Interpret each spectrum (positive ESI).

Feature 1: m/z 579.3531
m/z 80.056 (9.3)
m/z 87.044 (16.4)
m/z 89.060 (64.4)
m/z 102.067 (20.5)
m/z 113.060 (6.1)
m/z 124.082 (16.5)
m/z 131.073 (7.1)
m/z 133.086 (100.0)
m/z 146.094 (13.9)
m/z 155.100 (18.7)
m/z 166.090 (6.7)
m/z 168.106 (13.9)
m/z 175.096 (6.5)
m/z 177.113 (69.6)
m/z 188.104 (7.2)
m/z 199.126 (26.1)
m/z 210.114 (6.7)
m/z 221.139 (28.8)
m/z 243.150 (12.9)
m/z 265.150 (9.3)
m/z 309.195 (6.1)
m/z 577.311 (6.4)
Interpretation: Ion formula probably C32H51O9+. This scan alone may not settle the call. (p = 0.80). Observed at 4.1 min.
Peak assignments: 87.044: C4H7O2+; 113.060: C6H9O2+; 175.096: C8H15O4+

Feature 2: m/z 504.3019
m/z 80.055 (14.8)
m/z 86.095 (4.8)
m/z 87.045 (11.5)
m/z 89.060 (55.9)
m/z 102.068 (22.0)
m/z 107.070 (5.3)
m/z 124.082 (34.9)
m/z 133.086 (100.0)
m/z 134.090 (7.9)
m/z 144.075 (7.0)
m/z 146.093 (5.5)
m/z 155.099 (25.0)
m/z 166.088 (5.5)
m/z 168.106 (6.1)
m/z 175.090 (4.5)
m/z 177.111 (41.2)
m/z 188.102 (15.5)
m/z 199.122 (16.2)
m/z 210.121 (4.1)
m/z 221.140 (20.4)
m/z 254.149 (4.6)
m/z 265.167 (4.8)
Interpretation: Ion formula probably C21H46NO12+. This scan alone may not settle the call. (p = 0.80). Observed at 4.0 min.
Peak assignments: 87.045: C4H7O2+; 89.060: C4H9O2+; 107.070: C4H11O3+; 133.086: C6H13O3+; 177.111: C8H17O4+; 221.140: C10H21O5+

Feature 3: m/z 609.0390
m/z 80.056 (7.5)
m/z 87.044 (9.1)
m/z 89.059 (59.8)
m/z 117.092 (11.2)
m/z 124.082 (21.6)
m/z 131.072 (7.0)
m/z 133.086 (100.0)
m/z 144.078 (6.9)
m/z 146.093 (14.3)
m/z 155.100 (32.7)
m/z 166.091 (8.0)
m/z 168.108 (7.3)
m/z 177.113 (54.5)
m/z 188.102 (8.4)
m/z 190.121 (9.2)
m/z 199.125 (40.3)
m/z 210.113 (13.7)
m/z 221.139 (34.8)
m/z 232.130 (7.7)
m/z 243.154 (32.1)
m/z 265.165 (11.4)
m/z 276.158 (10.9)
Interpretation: Low-mass fragments fit 133.086 C6H13O3+, 117.092 C6H13O2+, 89.059 C4H9O2+, 87.044 C4H7O2+. Possible markers: 133.086 (polyethylene glycol unit), 89.059 (polyethylene glycol unit). Observed at 4.1 min.

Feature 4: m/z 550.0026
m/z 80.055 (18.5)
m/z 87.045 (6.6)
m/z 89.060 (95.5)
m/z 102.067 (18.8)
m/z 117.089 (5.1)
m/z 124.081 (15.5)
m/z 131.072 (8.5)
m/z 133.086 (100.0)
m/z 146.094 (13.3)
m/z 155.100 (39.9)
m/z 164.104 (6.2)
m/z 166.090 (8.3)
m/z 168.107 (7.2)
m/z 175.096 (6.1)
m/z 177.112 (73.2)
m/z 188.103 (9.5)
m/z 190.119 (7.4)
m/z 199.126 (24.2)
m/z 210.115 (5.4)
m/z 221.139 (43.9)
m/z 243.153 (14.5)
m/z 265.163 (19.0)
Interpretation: Low-mass fragments fit 89.060 C4H9O2+, 87.045 C4H7O2+. Possible markers: 89.060 (polyethylene glycol unit). Observed at 4.0 min.

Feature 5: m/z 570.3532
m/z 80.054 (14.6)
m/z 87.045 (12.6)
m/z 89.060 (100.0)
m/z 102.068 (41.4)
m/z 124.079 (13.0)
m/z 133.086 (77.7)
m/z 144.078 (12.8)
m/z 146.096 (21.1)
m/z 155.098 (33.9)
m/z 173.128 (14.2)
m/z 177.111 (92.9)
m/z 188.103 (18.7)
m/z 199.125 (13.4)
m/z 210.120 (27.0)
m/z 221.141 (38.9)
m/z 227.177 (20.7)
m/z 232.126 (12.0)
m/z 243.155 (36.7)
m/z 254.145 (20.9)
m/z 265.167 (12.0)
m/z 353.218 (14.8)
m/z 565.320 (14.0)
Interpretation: Low-mass fragments fit 146.096 C10H12N+, 89.060 C4H9O2+. Possible markers: 89.060 (polyethylene glycol unit). Observed at 4.1 min.

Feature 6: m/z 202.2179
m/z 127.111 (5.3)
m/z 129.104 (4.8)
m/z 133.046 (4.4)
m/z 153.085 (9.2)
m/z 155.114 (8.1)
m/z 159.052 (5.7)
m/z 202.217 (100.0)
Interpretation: Ion formula probably C12H28NO+. This scan alone may not settle the call. Observed at 4.3 min.

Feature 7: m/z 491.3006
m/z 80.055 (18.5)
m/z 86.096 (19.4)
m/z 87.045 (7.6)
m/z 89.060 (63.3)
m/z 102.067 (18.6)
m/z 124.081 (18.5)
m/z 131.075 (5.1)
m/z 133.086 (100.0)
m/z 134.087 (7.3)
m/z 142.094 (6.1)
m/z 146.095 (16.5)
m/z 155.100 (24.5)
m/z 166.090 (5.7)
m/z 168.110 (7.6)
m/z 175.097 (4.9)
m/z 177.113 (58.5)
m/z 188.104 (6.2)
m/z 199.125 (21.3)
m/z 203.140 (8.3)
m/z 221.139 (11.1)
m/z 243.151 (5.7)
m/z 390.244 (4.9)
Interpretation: Low-mass fragments fit 89.060 C4H9O2+, 87.045 C4H7O2+, 86.096 C5H12N+. Possible markers: 89.060 (polyethylene glycol unit), 86.096 (leucine or isoleucine immonium). Observed at 3.9 min.

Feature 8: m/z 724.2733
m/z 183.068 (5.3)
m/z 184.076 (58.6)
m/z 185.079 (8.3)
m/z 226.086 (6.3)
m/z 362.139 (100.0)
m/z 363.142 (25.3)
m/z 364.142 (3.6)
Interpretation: Candidate ion formulas, none certain: C39H43NNaO11+, score 0.21. Observed at 4.4 min.

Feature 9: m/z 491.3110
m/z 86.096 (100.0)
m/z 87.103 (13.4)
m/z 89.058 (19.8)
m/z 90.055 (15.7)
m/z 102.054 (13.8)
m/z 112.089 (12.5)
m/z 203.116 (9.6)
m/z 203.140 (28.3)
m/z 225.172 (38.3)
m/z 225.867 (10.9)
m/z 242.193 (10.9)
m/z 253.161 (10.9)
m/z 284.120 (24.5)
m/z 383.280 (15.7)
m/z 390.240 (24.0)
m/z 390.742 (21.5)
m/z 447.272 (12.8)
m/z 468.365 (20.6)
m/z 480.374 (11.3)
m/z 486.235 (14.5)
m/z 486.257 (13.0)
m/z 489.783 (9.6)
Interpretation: Low-mass fragments fit 90.055 C3H8NO2+, 86.096 C5H12N+. Possible markers: 86.096 (leucine or isoleucine immonium). Observed at 4.1 min.

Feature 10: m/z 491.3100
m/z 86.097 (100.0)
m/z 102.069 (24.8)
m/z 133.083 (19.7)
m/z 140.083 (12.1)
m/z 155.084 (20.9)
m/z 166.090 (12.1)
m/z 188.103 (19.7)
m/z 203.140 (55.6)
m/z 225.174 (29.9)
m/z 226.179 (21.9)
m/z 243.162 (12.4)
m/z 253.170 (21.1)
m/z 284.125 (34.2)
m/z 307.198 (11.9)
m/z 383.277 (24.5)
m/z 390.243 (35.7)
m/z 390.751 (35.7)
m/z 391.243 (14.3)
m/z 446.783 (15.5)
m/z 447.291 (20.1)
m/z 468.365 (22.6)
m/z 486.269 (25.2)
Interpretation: Low-mass fragments fit 86.097 C5H12N+. Possible markers: 86.097 (leucine or isoleucine immonium). Observed at 4.1 min.

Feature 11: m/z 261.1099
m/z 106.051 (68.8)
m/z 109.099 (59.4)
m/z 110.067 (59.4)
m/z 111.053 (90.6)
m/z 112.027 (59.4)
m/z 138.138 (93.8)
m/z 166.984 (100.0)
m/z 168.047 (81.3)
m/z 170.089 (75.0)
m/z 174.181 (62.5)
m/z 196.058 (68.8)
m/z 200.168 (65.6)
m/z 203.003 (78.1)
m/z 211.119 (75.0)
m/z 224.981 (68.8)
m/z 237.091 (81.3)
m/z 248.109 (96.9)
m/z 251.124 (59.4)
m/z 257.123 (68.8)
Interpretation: Ion formula probably C13H18NaO4+. This ion alone may not settle the call. Observed at 4.3 min.

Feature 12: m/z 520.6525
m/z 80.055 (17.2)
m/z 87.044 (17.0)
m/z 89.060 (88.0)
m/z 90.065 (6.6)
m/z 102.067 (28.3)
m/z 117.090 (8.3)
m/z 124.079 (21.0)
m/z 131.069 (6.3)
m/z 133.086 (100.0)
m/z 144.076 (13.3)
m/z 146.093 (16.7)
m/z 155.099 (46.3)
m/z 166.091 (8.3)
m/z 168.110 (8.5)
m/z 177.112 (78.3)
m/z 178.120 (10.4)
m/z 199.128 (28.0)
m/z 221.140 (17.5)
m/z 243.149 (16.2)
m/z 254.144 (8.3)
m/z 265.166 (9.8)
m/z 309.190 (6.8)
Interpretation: Low-mass fragments fit 144.076 C5H10N3O2+, 89.060 C4H9O2+, 87.044 C4H7O2+. Possible markers: 89.060 (polyethylene glycol unit). Observed at 4.0 min.

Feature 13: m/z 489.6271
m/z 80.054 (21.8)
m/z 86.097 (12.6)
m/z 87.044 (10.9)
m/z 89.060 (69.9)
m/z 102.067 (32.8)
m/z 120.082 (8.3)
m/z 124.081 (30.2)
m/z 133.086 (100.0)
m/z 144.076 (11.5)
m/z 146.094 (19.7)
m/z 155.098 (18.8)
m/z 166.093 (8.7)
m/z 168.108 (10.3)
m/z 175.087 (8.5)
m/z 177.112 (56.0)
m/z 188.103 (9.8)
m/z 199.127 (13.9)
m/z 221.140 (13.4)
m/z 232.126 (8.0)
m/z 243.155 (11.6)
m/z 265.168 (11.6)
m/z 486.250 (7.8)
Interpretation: Low-mass fragments fit 133.086 C6H13O3+, 89.060 C4H9O2+, 87.044 C4H7O2+, 86.097 C5H12N+. Possible markers: 133.086 (polyethylene glycol unit), 89.060 (polyethylene glycol unit). Observed at 3.9 min.

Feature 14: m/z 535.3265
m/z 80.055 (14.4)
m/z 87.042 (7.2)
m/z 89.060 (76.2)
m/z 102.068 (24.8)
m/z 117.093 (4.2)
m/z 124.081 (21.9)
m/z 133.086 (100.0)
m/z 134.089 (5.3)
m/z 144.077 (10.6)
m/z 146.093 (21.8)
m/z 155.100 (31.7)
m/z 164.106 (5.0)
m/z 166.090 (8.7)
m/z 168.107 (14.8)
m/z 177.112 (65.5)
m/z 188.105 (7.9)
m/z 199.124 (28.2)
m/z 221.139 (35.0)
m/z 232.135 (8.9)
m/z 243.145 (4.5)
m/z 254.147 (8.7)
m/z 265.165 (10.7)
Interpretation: Ion formula probably C30H47O8+. This scan alone may not settle the call. (p = 0.85). Observed at 4.0 min.
Peak assignments: 265.165: C12H25O6+

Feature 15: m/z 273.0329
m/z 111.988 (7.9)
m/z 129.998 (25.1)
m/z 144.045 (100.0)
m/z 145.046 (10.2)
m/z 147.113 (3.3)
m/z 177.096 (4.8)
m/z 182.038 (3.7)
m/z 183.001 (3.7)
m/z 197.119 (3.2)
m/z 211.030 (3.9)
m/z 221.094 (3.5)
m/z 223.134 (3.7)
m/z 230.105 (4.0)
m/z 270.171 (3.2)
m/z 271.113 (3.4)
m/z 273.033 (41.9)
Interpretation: Ion formula probably C13H9N2O3S+. This scan alone may not settle the call. (p = 0.72). Observed at 4.2 min.
Chance of each structure for C13H8N2O3S [M+H]+: Indolokine A5, O=C(O)c1csc(C(=O)c2c[nH]c3ccccc23)n1: 25%; 1H-indole-3-carbonyl 1,3-thiazole-4-carboxylate, O=C(OC(=O)c1c[nH]c2ccccc12)c1cscn1: 5%; other: 70%
Peak assignments: 144.045: C9H6NO+; 273.033: precursor

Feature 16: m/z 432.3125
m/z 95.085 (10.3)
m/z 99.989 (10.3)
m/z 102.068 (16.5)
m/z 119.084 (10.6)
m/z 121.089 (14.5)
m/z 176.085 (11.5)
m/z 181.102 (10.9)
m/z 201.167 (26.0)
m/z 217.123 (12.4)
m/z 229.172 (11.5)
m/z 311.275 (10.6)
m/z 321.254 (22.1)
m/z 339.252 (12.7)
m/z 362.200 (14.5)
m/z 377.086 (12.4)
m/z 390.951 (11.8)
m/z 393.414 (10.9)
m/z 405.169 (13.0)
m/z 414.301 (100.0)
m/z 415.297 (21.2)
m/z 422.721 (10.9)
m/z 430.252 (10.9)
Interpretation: Ion formula probably C26H42NO4+. Observed at 4.2 min.

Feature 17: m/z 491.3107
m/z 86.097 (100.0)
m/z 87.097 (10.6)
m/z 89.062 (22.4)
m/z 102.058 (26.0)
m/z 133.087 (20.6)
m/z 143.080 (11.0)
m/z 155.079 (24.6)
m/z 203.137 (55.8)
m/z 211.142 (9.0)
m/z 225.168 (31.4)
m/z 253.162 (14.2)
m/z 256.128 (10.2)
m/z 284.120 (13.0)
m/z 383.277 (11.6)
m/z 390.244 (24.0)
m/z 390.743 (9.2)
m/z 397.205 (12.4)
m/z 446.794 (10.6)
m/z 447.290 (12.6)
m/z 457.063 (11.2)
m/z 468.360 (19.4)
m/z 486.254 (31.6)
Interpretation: Low-mass fragments fit 133.087 C6H13O3+, 86.097 C5H12N+. Possible markers: 133.087 (polyethylene glycol unit), 86.097 (leucine or isoleucine immonium). Observed at 4.1 min.

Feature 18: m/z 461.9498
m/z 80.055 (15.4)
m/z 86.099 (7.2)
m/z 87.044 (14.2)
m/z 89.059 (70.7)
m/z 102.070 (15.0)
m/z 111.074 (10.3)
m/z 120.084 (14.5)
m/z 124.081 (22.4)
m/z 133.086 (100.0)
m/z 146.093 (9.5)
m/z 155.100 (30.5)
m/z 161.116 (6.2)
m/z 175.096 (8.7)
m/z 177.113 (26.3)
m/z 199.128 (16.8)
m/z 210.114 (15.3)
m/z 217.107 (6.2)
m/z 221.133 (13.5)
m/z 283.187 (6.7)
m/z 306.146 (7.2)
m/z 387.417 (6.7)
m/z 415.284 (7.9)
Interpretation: Low-mass fragments fit 89.059 C4H9O2+, 87.044 C4H7O2+. Possible markers: 89.059 (polyethylene glycol unit). Observed at 3.9 min.

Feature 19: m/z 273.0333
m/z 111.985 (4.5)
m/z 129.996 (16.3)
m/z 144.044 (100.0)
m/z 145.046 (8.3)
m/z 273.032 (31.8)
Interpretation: Ion formula probably C13H9N2O3S+. This scan alone may not settle the call. (p = 0.72). Observed at 4.2 min.
Chance of each structure for C13H8N2O3S [M+H]+: Indolokine A5, O=C(O)c1csc(C(=O)c2c[nH]c3ccccc23)n1: 25%; 1H-indole-3-carbonyl 1,3-thiazole-4-carboxylate, O=C(OC(=O)c1c[nH]c2ccccc12)c1cscn1: 5%; other: 70%
Peak assignments: 111.985: C4H2NOS+; 129.996: C4H4NO2S+; 144.044: C9H6NO+; 273.032: precursor

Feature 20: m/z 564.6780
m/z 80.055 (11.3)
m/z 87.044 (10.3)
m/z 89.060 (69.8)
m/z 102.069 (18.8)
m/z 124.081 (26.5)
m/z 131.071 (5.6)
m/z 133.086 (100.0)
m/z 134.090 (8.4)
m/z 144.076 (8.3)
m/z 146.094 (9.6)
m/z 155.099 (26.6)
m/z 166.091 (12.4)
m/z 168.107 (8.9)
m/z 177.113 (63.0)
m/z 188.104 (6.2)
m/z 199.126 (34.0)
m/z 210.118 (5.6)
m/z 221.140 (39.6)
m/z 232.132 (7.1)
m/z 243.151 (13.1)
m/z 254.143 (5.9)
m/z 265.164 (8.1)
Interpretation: Low-mass fragments fit 131.071 C6H11O3+, 89.060 C4H9O2+, 87.044 C4H7O2+. Possible markers: 89.060 (polyethylene glycol unit). Observed at 4.0 min.

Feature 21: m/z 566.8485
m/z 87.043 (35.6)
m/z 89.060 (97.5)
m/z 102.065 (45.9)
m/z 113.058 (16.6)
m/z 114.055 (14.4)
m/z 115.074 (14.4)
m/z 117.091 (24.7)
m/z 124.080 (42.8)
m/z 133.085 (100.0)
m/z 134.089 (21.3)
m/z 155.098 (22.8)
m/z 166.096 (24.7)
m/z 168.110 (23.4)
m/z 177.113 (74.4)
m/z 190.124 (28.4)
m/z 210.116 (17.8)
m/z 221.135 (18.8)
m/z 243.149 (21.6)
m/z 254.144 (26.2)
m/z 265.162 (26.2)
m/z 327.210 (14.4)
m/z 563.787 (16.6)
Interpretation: Low-mass fragments fit 114.055 C5H8NO2+, 89.060 C4H9O2+, 87.043 C4H7O2+. Possible markers: 89.060 (polyethylene glycol unit). Observed at 4.2 min.

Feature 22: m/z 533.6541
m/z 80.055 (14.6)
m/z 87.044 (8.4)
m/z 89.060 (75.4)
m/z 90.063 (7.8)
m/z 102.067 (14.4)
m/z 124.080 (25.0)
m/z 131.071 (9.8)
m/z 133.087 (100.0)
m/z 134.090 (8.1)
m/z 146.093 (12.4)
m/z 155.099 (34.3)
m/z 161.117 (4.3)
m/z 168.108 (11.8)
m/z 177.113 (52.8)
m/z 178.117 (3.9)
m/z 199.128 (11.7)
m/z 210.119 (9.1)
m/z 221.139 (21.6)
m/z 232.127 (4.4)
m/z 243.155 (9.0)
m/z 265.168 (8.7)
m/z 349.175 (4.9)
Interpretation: Low-mass fragments fit 133.087 C6H13O3+, 131.071 C6H11O3+, 89.060 C4H9O2+, 87.044 C4H7O2+. Possible markers: 133.087 (polyethylene glycol unit), 89.060 (polyethylene glycol unit). Observed at 4.0 min.

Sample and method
Organism or sample type: Homo sapiens
Instrument: maXis
Study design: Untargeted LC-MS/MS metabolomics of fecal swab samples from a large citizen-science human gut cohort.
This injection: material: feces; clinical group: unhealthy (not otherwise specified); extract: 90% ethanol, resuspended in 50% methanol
Project: AmericanGut3K dataset
